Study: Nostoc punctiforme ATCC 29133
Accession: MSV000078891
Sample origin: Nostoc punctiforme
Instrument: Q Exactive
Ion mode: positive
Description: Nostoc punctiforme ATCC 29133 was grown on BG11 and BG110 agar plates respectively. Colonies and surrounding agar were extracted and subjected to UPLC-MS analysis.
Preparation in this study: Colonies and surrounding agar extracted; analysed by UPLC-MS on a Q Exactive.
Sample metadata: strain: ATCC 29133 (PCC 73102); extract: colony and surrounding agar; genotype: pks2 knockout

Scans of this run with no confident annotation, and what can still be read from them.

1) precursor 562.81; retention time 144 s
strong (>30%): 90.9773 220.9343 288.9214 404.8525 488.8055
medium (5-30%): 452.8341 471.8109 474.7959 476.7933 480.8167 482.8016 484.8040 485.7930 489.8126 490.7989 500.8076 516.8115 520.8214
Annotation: Likely inorganic or metal-containing ion.

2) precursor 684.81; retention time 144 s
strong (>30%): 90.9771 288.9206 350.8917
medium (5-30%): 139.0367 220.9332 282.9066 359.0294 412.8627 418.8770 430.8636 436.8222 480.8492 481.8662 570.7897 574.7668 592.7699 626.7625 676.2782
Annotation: Likely inorganic or metal-containing ion.

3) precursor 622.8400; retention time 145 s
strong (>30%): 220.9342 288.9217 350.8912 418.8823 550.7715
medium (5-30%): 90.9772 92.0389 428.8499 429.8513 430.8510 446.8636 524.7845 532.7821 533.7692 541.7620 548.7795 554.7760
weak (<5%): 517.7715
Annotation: Likely inorganic or metal-containing ion.
